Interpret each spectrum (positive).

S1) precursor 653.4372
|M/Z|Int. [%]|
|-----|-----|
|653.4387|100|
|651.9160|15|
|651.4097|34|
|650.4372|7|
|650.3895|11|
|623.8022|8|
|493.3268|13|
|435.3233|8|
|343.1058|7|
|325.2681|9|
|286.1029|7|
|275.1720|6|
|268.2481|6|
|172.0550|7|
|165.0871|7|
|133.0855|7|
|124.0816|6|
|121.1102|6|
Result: Small ions: 133.0855 C6H13O3+. Often a marker: 133.0855 (polyethylene glycol unit); isomers are possible. Eluted at 6.6 min.

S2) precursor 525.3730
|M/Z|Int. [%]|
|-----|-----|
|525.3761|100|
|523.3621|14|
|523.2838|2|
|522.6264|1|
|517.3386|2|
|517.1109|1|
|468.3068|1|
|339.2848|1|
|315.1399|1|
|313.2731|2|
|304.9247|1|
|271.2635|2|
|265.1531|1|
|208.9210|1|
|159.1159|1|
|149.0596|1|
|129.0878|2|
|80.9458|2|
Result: Ion formula probably C28H54NaO7+. This scan alone may not settle the call. Eluted at 7.6 min.

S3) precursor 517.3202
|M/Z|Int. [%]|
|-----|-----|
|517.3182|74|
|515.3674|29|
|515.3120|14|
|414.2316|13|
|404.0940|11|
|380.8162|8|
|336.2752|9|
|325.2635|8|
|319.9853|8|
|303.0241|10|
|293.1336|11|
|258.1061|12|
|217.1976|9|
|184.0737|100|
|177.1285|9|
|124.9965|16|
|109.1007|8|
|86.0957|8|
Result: Small ions: 109.1007 C8H13+, 86.0957 C5H12N+. Eluted at 5.8 min.

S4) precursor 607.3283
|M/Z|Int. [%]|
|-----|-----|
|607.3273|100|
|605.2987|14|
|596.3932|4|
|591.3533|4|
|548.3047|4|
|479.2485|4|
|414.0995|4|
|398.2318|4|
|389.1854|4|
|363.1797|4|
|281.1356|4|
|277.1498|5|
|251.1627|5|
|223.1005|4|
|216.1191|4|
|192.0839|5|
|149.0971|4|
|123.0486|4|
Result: Ion formula probably C27H52NaO13+. Another ion of the same compound would help confirm this. Eluted at 3.7 min.

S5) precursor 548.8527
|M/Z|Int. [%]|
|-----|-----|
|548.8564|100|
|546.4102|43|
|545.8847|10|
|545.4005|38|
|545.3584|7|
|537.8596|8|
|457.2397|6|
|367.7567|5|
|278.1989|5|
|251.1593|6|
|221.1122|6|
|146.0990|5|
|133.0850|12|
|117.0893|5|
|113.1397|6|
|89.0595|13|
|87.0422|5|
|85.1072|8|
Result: Small ions: 89.0595 C4H9O2+. Often a marker: 89.0595 (polyethylene glycol unit); isomers are possible. Eluted at 6.7 min.

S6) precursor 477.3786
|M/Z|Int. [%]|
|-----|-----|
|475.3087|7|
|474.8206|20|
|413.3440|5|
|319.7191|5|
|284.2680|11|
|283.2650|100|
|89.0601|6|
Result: Ion formula C26H53O7+; adduct and structure open. This scan alone may not settle the call. Eluted at 7.4 min.

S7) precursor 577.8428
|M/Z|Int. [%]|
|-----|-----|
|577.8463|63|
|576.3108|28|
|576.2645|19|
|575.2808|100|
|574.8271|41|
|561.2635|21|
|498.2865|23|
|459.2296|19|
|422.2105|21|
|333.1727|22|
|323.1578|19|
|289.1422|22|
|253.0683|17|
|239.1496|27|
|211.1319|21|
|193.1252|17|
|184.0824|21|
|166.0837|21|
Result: No confident match or formula. Eluted at 4.4 min.
